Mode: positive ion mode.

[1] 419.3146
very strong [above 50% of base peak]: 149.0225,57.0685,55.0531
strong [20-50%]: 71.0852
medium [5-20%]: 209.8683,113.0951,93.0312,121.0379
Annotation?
Ion formula C26H43O4+; adduct and structure open. This scan alone may not settle the call. Eluted at 776 s.

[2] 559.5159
very strong [above 50% of base peak]: 559.5152 [C34H68N2NaO2+ (precursor)]
medium [5-20%]: 386.3849,285.1812,123.0420 [C5H8NaO2+]
weak [below 5%]: 109.1018 [C8H13+],271.1086,57.0330 [C3H5O+],557.4747,270.2590,471.3354,466.4456,543.3303
Best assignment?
[M+Na]+ of C34H68N2O2; a weak lead is N-[2-(hexadecanoylamino)ethyl]hexadecanamide, CCCCCCCCCCCCCCCC(=O)NCCNC(=O)CCCCCCCCCCCCCCC or something close to it. Another ion of the same compound would help confirm this. (p = 0.61). Eluted at 777 s.

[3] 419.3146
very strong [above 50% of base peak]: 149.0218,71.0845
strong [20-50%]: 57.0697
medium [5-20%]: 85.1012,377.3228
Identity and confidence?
Ion formula C26H43O4+; adduct and structure open. This scan alone may not settle the call. Much of the strong signal is not assigned to this ion. Eluted at 777 s.

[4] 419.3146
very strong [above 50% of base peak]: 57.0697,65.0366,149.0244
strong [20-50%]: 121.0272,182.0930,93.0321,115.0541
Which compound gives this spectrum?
Ion formula C26H43O4+; adduct and structure open. This scan alone may not settle the call. Eluted at 777 s.

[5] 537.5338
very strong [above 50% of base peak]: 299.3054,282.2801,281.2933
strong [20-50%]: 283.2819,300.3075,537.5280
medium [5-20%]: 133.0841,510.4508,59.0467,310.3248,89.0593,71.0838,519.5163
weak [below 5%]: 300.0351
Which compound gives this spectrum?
Ion formula C34H69N2O2+; adduct and structure open. This scan alone may not settle the call. Eluted at 778 s.

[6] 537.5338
very strong [above 50% of base peak]: 282.2783 [C18H36NO+]
strong [20-50%]: 283.2830
medium [5-20%]: 281.2925,254.2494,89.0591,61.0752 [C2H9N2+]
weak [below 5%]: 299.3027,311.3109,284.2923,59.0594,109.1039,95.0835
What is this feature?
[M+H]+ of C34H68N2O2; a weak lead is N-[2-(hexadecanoylamino)ethyl]hexadecanamide, CCCCCCCCCCCCCCCC(=O)NCCNC(=O)CCCCCCCCCCCCCCC or something close to it. This scan alone may not settle the call. (p = 0.63). Eluted at 778 s.
Structure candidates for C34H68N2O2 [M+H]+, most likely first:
N-[2-(hexadecanoylamino)ethyl]hexadecanamide, CCCCCCCCCCCCCCCC(=O)NCCNC(=O)CCCCCCCCCCCCCCC, p=0.63
2-hexyl-N-[2-(2-hexyldecanoylamino)ethyl]decanamide, CCCCCCCCC(CCCCCC)C(=O)NCCNC(=O)C(CCCCCC)CCCCCCCC, p=0.04
other, p=0.33

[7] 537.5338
very strong [above 50% of base peak]: 282.2789 [C18H36NO+]
strong [20-50%]: 71.0846 [C5H11+],283.2795,81.0700 [C6H9+]
medium [5-20%]: 281.2965 [C18H37N2+],95.0850 [C7H11+],57.0695 [C4H9+],85.1020 [C6H13+],85.0524,97.1002 [C7H13+],284.2852,310.3003,328.2932
weak [below 5%]: 84.0671
Which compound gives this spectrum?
[M+H]+ of C34H68N2O2; a weak lead is N-[2-(hexadecanoylamino)ethyl]hexadecanamide, CCCCCCCCCCCCCCCC(=O)NCCNC(=O)CCCCCCCCCCCCCCC or something close to it. This scan alone may not settle the call. (p = 0.63). Eluted at 778 s.
Structure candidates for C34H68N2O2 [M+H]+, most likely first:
N-[2-(hexadecanoylamino)ethyl]hexadecanamide, CCCCCCCCCCCCCCCC(=O)NCCNC(=O)CCCCCCCCCCCCCCC, p=0.63
2-hexyl-N-[2-(2-hexyldecanoylamino)ethyl]decanamide, CCCCCCCCC(CCCCCC)C(=O)NCCNC(=O)C(CCCCCC)CCCCCCCC, p=0.04
other, p=0.33

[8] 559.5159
very strong [above 50% of base peak]: 559.5183 [C34H68N2NaO2+ (precursor)]
strong [20-50%]: 479.4534 [C28H60N2NaO2+ loss of C6H8],57.0691 [C4H9+],55.0545 [C4H7+]
medium [5-20%]: 81.0685,269.2460 [C17H33O2+],73.0300,320.3243,517.4392,272.0620
weak [below 5%]: 489.3463,201.1687
Best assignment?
Tentative composition C34H68N2NaO2+. Another ion of the same compound would help confirm this. (p = 0.69). Eluted at 778 s.

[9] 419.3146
very strong [above 50% of base peak]: 57.0689 [C4H9+],71.0847 [C5H11+],149.0242 [C8H5O3+]
strong [20-50%]: 72.0870,65.0368,85.1002 [C6H13+],89.0577,197.1323 [C15H17+],81.0683
What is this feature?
Ion formula C26H43O4+; adduct and structure open. Likely class: Benzene and substituted derivatives. This scan alone may not settle the call. (p = 0.97). Eluted at 778 s.
Structure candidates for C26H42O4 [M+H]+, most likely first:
Diisononyl phthalate, CC(C)CCCCCCOC(=O)c1ccccc1C(=O)OCCCCCCC(C)C, p=0.23
Bis(3,5,5-trimethylhexyl) phthalate, CC(CCOC(=O)c1ccccc1C(=O)OCCC(C)CC(C)(C)C)CC(C)(C)C, p=0.09
CC(C)CCCCCCCOC(=O)c1ccccc1C(=O)OCCCCCC(C)C, p=0.05
other, p=0.63

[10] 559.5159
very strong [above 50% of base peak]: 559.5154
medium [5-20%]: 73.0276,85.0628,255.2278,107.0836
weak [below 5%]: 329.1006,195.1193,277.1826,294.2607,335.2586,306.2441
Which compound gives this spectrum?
Ion formula C34H68N2NaO2+; adduct and structure open. Another ion of the same compound would help confirm this. Eluted at 779 s.

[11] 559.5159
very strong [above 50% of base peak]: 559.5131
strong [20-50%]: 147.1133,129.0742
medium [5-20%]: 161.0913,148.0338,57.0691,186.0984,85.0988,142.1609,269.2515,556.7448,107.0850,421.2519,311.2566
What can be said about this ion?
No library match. No formula scored well. By mass alone: 161.0913 C6H13N2O3+, 107.0850 C8H11+, 57.0691 C4H9+. Eluted at 779 s.

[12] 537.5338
very strong [above 50% of base peak]: 282.2791 [C18H36NO+],281.2935 [C18H37N2+],299.3050 [C18H39N2O+]
strong [20-50%]: 537.5342 [C34H69N2O2+ (precursor)],283.2787
medium [5-20%]: 300.3015,177.1080,327.1994,113.0954 [C7H13O+],301.3012
weak [below 5%]: 71.0837,207.2099 [C15H27+],330.3048,282.7766
Annotation?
[M+H]+ of C34H68N2O2; a weak lead is N-[2-(hexadecanoylamino)ethyl]hexadecanamide, CCCCCCCCCCCCCCCC(=O)NCCNC(=O)CCCCCCCCCCCCCCC or something close to it. (p = 0.66). Eluted at 779 s.
Structure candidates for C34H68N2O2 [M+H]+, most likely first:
N-[2-(hexadecanoylamino)ethyl]hexadecanamide, CCCCCCCCCCCCCCCC(=O)NCCNC(=O)CCCCCCCCCCCCCCC, p=0.66
other, p=0.34

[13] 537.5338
very strong [above 50% of base peak]: 282.2792 [C18H36NO+]
strong [20-50%]: 89.0597,281.2957 [C18H37N2+],283.2786
medium [5-20%]: 283.1700,97.0999,147.0849,242.2069
weak [below 5%]: 311.1066,519.4690,233.2227
Identity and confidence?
[M+H]+ of C34H68N2O2; a weak lead is N-[2-(hexadecanoylamino)ethyl]hexadecanamide, CCCCCCCCCCCCCCCC(=O)NCCNC(=O)CCCCCCCCCCCCCCC or something close to it. (p = 0.65). Eluted at 779 s.
Structure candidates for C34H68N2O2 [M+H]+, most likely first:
N-[2-(hexadecanoylamino)ethyl]hexadecanamide, CCCCCCCCCCCCCCCC(=O)NCCNC(=O)CCCCCCCCCCCCCCC, p=0.65
2-hexyl-N-[2-(2-hexyldecanoylamino)ethyl]decanamide, CCCCCCCCC(CCCCCC)C(=O)NCCNC(=O)C(CCCCCC)CCCCCCCC, p=0.05
other, p=0.30

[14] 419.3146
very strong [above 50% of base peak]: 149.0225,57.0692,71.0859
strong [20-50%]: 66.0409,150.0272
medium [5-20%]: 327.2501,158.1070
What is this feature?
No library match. Formula candidates: C26H43O4+ (57% of fragment height). If C26H43O4+: assigned ions: 149.0225 C8H5O3+, 71.0859 C5H11+, 57.0692 C4H9+. Eluted at 779 s.

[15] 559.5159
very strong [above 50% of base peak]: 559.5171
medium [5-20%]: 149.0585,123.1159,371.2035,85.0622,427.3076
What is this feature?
Tentative composition C34H68N2NaO2+. Another ion of the same compound would help confirm this. Eluted at 780 s.

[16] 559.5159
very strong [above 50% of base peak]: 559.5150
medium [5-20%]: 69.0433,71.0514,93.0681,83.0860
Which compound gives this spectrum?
Ion formula C34H68N2NaO2+; adduct and structure open. Another ion of the same compound would help confirm this. Eluted at 780 s.

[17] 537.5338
very strong [above 50% of base peak]: 282.2787 [C18H36NO+]
medium [5-20%]: 61.0752 [C2H9N2+],283.2805,74.0692,281.2882
weak [below 5%]: 280.1876
What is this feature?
[M+H]+ of C34H68N2O2; a weak lead is N-[2-(hexadecanoylamino)ethyl]hexadecanamide, CCCCCCCCCCCCCCCC(=O)NCCNC(=O)CCCCCCCCCCCCCCC or something close to it. This scan alone may not settle the call. (p = 0.63). Eluted at 780 s.
Structure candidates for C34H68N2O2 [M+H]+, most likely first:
N-[2-(hexadecanoylamino)ethyl]hexadecanamide, CCCCCCCCCCCCCCCC(=O)NCCNC(=O)CCCCCCCCCCCCCCC, p=0.63
2-hexyl-N-[2-(2-hexyldecanoylamino)ethyl]decanamide, CCCCCCCCC(CCCCCC)C(=O)NCCNC(=O)C(CCCCCC)CCCCCCCC, p=0.04
other, p=0.33

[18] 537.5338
very strong [above 50% of base peak]: 282.2786 [C18H36NO+],57.0692 [C4H9+],283.2810
strong [20-50%]: 55.0535 [C4H7+],85.0520,383.3462,281.2946 [C18H37N2+]
medium [5-20%]: 71.0837,91.0548 [C7H7+],505.3816,285.2641,283.0972,315.2836,84.0694
What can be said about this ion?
Tentative composition C34H69N2O2+. (p = 0.53). Eluted at 780 s.
Structure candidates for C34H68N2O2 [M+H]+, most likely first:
N-[2-(hexadecanoylamino)ethyl]hexadecanamide, CCCCCCCCCCCCCCCC(=O)NCCNC(=O)CCCCCCCCCCCCCCC, p=0.30
2-hexyl-N-[2-(2-hexyldecanoylamino)ethyl]decanamide, CCCCCCCCC(CCCCCC)C(=O)NCCNC(=O)C(CCCCCC)CCCCCCCC, p=0.04
other, p=0.66

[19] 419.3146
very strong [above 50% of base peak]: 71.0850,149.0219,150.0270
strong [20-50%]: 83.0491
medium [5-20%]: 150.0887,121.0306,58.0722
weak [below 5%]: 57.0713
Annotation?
Ion formula C26H43O4+; adduct and structure open. This scan alone may not settle the call. Eluted at 781 s.

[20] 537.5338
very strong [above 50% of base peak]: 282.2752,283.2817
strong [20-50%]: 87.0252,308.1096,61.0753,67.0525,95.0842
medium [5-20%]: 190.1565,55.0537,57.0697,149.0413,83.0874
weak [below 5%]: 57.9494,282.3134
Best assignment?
Tentative composition C34H69N2O2+. Much of the strong signal is not assigned to this ion. Eluted at 781 s.

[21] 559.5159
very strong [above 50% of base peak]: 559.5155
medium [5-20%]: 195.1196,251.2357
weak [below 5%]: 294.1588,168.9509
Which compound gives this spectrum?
Tentative composition C34H68N2NaO2+. Another ion of the same compound would help confirm this. Eluted at 781 s.

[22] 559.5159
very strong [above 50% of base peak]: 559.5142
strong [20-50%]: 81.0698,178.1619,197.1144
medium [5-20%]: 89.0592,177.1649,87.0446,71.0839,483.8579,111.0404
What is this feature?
Ion formula C34H68N2NaO2+; adduct and structure open. Another ion of the same compound would help confirm this. Eluted at 782 s.

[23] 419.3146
very strong [above 50% of base peak]: 81.0700 [C6H9+],57.0707 [C4H9+],65.0379 [C5H5+],150.0274,71.0866
weak [below 5%]: 81.0988
Which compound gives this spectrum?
Tentative composition C26H43O4+. (p = 0.87). Eluted at 782 s.
Structure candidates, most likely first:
Diisononyl phthalate, CC(C)CCCCCCOC(=O)c1ccccc1C(=O)OCCCCCCC(C)C as [M+H]+, p=0.07
CC(C)CCCCCCOC(=O)C1CCCCC1C(=O)OCCCCCCC(C)C(=O)O as [M+H-2H2O]+ (in silico), p=0.04
other, p=0.89

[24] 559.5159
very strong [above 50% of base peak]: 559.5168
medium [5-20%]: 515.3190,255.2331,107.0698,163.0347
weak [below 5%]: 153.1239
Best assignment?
Tentative composition C34H68N2NaO2+. Another ion of the same compound would help confirm this. Eluted at 782 s.

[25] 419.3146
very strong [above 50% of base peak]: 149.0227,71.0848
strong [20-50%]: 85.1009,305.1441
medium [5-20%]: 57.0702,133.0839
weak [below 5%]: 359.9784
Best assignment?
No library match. Formula candidates: C26H43O4+ (76% of fragment height). If right, neutral C26H42O4, [M+H]+. If C26H43O4+: fragments: 149.0227 C8H5O3+, 85.1009 C6H13+, 71.0848 C5H11+, 57.0702 C4H9+. Eluted at 783 s.

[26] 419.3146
very strong [above 50% of base peak]: 149.0227 [C8H5O3+],57.0706 [C4H9+]
strong [20-50%]: 121.0262
Identity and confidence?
C26H43O4+; most likely C26H42O4 as [M+H]+. No structure assigned. (p = 0.97). Eluted at 783 s.
Structure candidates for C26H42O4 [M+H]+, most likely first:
Diisononyl phthalate, CC(C)CCCCCCOC(=O)c1ccccc1C(=O)OCCCCCCC(C)C, p=0.25
Bis(3,5,5-trimethylhexyl) phthalate, CC(CCOC(=O)c1ccccc1C(=O)OCCC(C)CC(C)(C)C)CC(C)(C)C, p=0.09
CC(C)CCCCCCCCOC(=O)c1ccccc1C(=O)OCCCCC(C)C, p=0.09
CC(C)CCCCCCCOC(=O)c1ccccc1C(=O)OCCCCCC(C)C, p=0.07
Octyl decyl phthalate, CCCCCCCCCCOC(=O)c1ccccc1C(=O)OCCCCCCCC, p=0.05
other, p=0.45

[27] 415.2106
very strong [above 50% of base peak]: 119.0852 [C9H11+]
medium [5-20%]: 199.1149,120.0866,149.0207,160.0984
Annotation?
Tentative composition C24H31O6+. (p = 0.60). Eluted at 783 s.
Structure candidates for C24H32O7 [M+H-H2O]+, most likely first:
Schizandrin, COc1cc2c(c(OC)c1OC)-c1c(cc(OC)c(OC)c1OC)CC(C)(O)C(C)C2, p=0.30
other, p=0.70

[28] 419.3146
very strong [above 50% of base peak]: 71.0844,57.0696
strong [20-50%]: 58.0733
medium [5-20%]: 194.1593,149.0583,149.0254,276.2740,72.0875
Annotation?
C26H43O4+; most likely C26H42O4 as [M+H]+. No structure assigned. Eluted at 783 s.

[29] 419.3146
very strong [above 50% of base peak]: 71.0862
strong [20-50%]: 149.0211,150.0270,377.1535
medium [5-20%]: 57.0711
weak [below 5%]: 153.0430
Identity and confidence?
Ion formula C26H43O4+; adduct and structure open. This scan alone may not settle the call. Eluted at 784 s.

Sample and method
Species: Tunicata
Instrument: 6545 Q-TOF LC/MS
Preparation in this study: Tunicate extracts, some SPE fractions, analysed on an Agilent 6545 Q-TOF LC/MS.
Material: tunicate
Method: Agilent 6545 Q-TOF LC/MS
Study: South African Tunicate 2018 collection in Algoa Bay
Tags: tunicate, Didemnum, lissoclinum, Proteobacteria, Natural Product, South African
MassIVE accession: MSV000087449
